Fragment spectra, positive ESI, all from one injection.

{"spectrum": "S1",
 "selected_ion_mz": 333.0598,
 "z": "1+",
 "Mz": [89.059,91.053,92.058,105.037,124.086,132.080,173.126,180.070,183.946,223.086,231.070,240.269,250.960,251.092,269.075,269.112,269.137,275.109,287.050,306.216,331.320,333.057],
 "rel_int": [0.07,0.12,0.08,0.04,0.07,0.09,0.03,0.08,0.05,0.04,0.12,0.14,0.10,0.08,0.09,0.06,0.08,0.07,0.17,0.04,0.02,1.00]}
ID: Neutral losses: CH2O2 to 287.050. Small ions: 132.080 C9H10N+, 89.059 C4H9O2+. It comes off at 2.3 min.

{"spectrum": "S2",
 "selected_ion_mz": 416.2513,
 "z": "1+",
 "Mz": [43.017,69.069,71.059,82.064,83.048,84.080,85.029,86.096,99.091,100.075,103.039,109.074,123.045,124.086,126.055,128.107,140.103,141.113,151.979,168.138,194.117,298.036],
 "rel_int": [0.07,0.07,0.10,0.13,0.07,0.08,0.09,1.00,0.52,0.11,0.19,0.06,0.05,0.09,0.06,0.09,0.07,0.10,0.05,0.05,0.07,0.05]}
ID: Small ions: 103.039 C4H7O3+, 99.091 C5H11N2+, 86.096 C5H12N+, 85.029 C4H5O2+, 84.080 C5H10N+, 71.059 C3H7N2+, 69.069 C5H9+, 43.017 C2H3O+. It comes off at 2.3 min.

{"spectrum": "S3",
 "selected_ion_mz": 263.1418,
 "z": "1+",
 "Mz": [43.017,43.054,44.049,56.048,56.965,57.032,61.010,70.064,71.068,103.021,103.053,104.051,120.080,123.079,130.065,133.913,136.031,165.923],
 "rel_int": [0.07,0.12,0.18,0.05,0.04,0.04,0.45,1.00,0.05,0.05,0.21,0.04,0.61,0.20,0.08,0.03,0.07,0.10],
 "annotation": ["C2H3O+","C3H7+","C2H6N+","C3H6N+","","","C2H5S+","C4H8N+","","C4H7OS+","C8H7+","","C8H10N+","C8H11O+","C9H8N+","","",""]}
ID: Likely formula C11H22N2O3S ([M+H]+, ion C11H23N2O3S+). Likely class: Carboxylic acids and derivatives. A better scan would help confirm this. (p = 0.81). It comes off at 2.3 min.
Candidates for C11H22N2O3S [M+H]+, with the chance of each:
  methionylisoleucine, CCC(C)C(NC(=O)C(N)CCSC)C(=O)O (0.34)
  something else (0.66)

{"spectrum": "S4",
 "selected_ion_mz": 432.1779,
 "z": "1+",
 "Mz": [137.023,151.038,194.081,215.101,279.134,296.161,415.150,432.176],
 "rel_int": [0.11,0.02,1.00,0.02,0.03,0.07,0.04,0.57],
 "annotation": ["C7H5O3+","","C10H12NO3+","","","","C21H23N2O7+ (loss of NH3)","C21H26N3O7+ (precursor)"]}
ID: Ion formula probably C21H26N3O7+. A better scan would help confirm this. (p = 0.81). It comes off at 2.4 min.

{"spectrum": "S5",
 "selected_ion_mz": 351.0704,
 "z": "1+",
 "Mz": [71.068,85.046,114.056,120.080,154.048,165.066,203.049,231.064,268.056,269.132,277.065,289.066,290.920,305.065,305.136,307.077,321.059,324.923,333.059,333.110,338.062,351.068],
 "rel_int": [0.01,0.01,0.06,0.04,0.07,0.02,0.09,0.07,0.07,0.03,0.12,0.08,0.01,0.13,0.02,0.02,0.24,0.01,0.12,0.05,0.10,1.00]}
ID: Neutral losses: H2O to 333.059. Small ions: 120.080 C8H10N+. It comes off at 2.4 min.

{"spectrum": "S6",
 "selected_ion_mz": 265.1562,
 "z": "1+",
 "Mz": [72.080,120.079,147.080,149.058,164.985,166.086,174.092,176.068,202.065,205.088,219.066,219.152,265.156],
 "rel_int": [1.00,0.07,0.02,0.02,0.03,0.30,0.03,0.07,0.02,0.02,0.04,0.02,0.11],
 "annotation": ["C4H10N+","C8H10N+","","","","C9H12NO2+ (loss of C5H9NO)","","","","","","","C14H21N2O3+ (precursor)"]}
ID: Likely Valylphenylalanine, CC(C)C(N)C(=O)NC(Cc1ccccc1)C(=O)O or a close isomer (C14H20N2O3, [M+H]+). Likely class: Carboxylic acids and derivatives. (p = 0.74). It comes off at 2.5 min.
Candidates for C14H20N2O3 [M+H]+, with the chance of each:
  Valylphenylalanine, CC(C)C(N)C(=O)NC(Cc1ccccc1)C(=O)O (0.74)
  something else (0.26)

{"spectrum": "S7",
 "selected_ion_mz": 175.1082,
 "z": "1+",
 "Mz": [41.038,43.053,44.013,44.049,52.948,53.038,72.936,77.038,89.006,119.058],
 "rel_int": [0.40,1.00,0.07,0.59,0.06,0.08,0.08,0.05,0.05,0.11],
 "annotation": ["C3H5+","C3H7+","CH2NO+","C2H6N+","","C4H5+","","C6H5+ (loss of CH10N2O3)","",""]}
ID: Likely formula C7H14N2O3 ([M+H]+, ion C7H15N2O3+). Likely class: Carboxylic acids and derivatives. A better scan would help confirm this. (p = 0.90). It comes off at 2.5 min.
Candidates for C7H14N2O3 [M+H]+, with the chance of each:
  CC(C)CC(NC(N)=O)C(=O)O (0.11)
  carbamoyl (2S)-2-amino-4-methylpentanoate, CC(C)CC(N)C(=O)OC(N)=O (0.05)
  something else (0.84)

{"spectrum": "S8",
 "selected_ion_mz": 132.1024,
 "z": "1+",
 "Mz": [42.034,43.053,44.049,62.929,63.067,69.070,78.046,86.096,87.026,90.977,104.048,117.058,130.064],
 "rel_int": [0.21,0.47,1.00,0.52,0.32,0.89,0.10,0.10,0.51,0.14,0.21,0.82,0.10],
 "annotation": ["C2H4N+ (loss of C4H10O2)","C3H7+ (loss of C3H7NO2)","C2H6N+ (loss of C4H8O2)","","","C5H9+ (loss of CH5NO2)","","C5H12N+ (loss of CH2O2)","","","","",""]}
ID: Likely Leucine, CC(C)CC(N)C(=O)O or a close isomer (C6H13NO2, [M+H]+). Likely class: Carboxylic acids and derivatives. (p = 0.72). It comes off at 2.5 min.
Candidates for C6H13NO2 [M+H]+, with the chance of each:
  Leucine, CC(C)CC(N)C(=O)O (0.72)
  something else (0.28)

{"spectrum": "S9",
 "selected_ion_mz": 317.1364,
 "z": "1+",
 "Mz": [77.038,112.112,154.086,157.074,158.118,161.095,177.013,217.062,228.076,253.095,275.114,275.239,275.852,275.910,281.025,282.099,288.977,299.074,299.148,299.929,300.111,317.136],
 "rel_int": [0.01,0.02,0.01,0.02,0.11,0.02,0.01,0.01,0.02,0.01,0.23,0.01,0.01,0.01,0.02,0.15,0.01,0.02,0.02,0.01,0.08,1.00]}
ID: Neutral losses: H2O + NH3 to 282.099. Small ions: 158.118 C8H16NO2+, 112.112 C7H14N+, 77.038 C6H5+. Formula candidates: C12H22N4O4P+ (score 0.15, explains 72%). It comes off at 2.5 min.

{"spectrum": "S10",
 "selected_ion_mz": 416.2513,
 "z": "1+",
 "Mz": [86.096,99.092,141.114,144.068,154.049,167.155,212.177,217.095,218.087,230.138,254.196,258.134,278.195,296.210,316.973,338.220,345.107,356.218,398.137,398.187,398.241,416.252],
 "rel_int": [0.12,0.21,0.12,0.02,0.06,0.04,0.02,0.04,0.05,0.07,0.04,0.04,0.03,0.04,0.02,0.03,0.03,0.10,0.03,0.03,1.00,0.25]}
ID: Small ions: 99.092 C5H11N2+, 86.096 C5H12N+. Formula candidates: C18H34N5O6+ (score 0.19, explains 87%). It comes off at 2.6 min.

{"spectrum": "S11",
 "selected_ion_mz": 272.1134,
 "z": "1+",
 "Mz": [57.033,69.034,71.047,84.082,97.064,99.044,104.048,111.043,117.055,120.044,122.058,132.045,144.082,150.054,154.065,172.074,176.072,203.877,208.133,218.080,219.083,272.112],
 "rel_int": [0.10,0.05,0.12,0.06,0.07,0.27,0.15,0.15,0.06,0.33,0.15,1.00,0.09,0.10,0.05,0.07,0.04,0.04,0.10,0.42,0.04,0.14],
 "annotation": ["C3H5O+","C4H5O+","C4H7O+","C5H10N+","C6H9O+","C5H7O2+","C7H6N+","C6H7O2+","C5H9O3+","C7H6NO+","C7H8NO+","C8H6NO+","","C8H8NO2+","C11H8N+","C11H10NO+","","","","C12H12NO3+ (loss of 3 H2O)","","C12H18NO6+ (precursor)"]}
ID: [M+H]+ of C12H17NO6; best candidate, uncertain: O=C(O)c1ccccc1NCC(O)C(O)C(O)CO. Likely class: Benzene and substituted derivatives. (p = 0.69). It comes off at 2.6 min.
Candidates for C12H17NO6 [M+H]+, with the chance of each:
  O=C(O)c1ccccc1NCC(O)C(O)C(O)CO (0.69)
  something else (0.31)

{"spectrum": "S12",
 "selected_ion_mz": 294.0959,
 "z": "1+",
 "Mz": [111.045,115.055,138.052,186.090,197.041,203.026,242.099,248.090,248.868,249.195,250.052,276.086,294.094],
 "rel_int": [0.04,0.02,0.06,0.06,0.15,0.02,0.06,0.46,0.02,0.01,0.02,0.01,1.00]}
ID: Neutral losses: CH2O2 to 248.090. Small ions: 111.045 C6H7O2+. Formula candidates: C12H17NNaO6+ (score 0.33, explains 65%). It comes off at 2.7 min.

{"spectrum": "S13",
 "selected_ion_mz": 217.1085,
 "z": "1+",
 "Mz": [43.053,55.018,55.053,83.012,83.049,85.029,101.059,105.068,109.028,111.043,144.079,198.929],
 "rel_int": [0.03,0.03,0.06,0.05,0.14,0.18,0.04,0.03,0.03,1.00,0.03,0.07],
 "annotation": ["","","C4H7+","C4H3O2+","C5H7O+","C4H5O2+","C5H9O2+","","","C6H7O2+","",""]}
ID: Ion formula probably C10H17O5+. (p = 0.71). It comes off at 2.8 min.

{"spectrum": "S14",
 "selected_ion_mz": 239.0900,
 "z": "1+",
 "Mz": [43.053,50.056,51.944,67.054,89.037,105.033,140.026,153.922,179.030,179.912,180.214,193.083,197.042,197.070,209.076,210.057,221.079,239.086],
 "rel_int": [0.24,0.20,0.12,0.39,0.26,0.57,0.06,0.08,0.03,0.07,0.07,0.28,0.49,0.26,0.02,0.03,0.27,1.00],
 "annotation": ["C3H7+","","","C5H7+","","C7H5O+","","","C7H8NaO4+ (loss of C3H8O)","","","C9H14NaO3+ (loss of CH2O2)","C7H10NaO5+ (loss of C3H6)","","","","C10H14NaO4+ (loss of H2O)","C10H16NaO5+ (precursor)"]}
ID: Ion formula probably C10H16NaO5+. A better scan would help confirm this. (p = 0.69). It comes off at 2.8 min.

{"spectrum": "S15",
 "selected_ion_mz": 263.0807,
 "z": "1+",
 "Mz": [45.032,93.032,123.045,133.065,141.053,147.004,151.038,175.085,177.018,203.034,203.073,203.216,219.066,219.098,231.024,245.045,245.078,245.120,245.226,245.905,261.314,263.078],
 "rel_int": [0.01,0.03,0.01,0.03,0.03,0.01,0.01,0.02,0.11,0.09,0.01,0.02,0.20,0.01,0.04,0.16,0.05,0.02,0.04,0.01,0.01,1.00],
 "annotation": ["C2H5O+","C6H5O+","C7H7O2+","C9H9O+","","","","","","","","","","","","","","","","","","C14H12N2NaO2+ (precursor)"]}
ID: Likely formula C14H12N2O2 ([M+Na]+, ion C14H12N2NaO2+). Another ion of the same compound would help confirm this. (p = 0.90). It comes off at 2.8 min.

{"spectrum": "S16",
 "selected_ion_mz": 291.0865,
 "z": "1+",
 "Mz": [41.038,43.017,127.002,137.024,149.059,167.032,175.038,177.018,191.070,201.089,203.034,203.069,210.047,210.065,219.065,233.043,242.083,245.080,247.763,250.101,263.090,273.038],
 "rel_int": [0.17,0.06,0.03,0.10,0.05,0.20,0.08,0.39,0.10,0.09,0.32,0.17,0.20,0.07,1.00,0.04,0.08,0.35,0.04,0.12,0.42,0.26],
 "annotation": ["C3H5+","C2H3O+","","C7H5O3+","C9H9O2+","C8H7O4+","C10H7O3+","C9H5O4+","C11H11O3+","C13H13O2+ (loss of C2H2O4)","C11H7O4+ (loss of C4H8O2)","C12H11O3+ (loss of C3H4O3)","","","C12H11O4+ (loss of C3H4O2)","C12H9O5+ (loss of C3H6O)","","C14H13O4+ (loss of CH2O2)","","","C14H15O5+ (loss of CO)",""]}
ID: Ion formula probably C15H15O6+. (p = 0.57). It comes off at 2.8 min.

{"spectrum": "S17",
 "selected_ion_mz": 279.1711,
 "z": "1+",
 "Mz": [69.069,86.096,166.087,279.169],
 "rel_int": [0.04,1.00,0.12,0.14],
 "annotation": ["C5H9+","C5H12N+","C9H12NO2+","C15H23N2O3+ (precursor)"]}
ID: Likely H-Ile-Phe, CCC(C)C(N)C(=O)NC(Cc1ccccc1)C(=O)O or a close isomer (C15H22N2O3, [M+H]+). Likely class: Carboxylic acids and derivatives. (p = 0.73). It comes off at 2.8 min.
Candidates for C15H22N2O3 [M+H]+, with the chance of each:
  H-Ile-Phe, CCC(C)C(N)C(=O)NC(Cc1ccccc1)C(=O)O (0.35)
  H-Leu-Phe-OH, CC(C)CC(N)C(=O)NC(Cc1ccccc1)C(=O)O (0.22)
  something else (0.43)

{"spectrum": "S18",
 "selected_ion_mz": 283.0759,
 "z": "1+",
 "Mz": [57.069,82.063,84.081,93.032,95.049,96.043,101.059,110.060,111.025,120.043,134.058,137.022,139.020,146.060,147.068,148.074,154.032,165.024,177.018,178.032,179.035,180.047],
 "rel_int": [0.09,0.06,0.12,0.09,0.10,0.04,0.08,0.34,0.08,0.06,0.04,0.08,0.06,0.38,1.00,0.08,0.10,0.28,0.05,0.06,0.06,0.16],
 "annotation": ["C4H9+","","C5H10N+","C6H5O+","C6H7O+","C5H6NO+","C5H9O2+","C6H8NO+","C6H7S+","C7H6NO+","","C7H5O3+","C7H7OS+","C9H8NO+","","","C7H8NOS+","","C9H5O4+","C9H8NOS+","","C9H10NOS+"]}
ID: Likely formula C12H14N2O4S ([M+H]+, ion C12H15N2O4S+). (p = 0.86). It comes off at 2.8 min.

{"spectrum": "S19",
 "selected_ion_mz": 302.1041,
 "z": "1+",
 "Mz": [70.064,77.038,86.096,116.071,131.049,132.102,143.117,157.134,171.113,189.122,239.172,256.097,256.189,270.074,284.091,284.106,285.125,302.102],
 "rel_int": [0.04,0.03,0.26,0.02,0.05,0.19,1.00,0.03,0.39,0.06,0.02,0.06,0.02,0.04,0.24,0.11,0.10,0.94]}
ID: Ion formula probably C16H16NO5+. A better scan would help confirm this. It comes off at 2.8 min.

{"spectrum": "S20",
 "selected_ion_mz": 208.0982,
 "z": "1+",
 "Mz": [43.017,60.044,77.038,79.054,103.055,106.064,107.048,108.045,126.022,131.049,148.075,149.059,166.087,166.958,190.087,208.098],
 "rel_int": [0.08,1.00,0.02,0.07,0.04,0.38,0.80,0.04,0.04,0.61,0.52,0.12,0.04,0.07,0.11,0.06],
 "annotation": ["C2H3O+","C2H6NO+","","C6H7+","","C7H8N+","C7H7O+","","","C9H7O+ (loss of C2H7NO2)","C9H10NO+ (loss of C2H4O2)","C9H9O2+ (loss of C2H5NO)","","","C11H12NO2+ (loss of H2O)","C11H14NO3+ (precursor)"]}
ID: [M+H]+ of C11H13NO3; best candidate, uncertain: 3-acetamido-3-phenylpropanoic acid, CC(=O)NC(CC(=O)O)c1ccccc1. (p = 0.62). It comes off at 3.0 min.
Candidates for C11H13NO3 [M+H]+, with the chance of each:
  3-acetamido-3-phenylpropanoic acid, CC(=O)NC(CC(=O)O)c1ccccc1 (0.62)
  something else (0.38)

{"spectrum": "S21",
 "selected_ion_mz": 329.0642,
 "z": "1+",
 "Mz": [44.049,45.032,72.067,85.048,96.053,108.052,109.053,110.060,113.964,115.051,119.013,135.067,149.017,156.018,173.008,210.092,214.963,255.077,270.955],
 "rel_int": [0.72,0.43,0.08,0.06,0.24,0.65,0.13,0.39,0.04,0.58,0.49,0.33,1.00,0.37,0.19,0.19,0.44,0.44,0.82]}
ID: Small ions: 45.032 C2H5O+, 44.049 C2H6N+. It comes off at 3.0 min.

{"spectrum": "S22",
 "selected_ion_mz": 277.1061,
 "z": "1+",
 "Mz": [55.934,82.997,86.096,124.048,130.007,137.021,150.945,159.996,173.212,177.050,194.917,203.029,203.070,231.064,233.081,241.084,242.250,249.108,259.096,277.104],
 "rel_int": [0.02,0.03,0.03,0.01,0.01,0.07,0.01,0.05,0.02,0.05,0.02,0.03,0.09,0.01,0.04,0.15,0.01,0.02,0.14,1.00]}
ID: Neutral losses: CO to 249.108, 2 H2O to 241.084. Small ions: 86.096 C5H12N+. It comes off at 3.1 min.

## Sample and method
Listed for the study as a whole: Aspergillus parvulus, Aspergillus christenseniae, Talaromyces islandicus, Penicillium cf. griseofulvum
Instrument: 6545 Q-TOF LC/MS
Study: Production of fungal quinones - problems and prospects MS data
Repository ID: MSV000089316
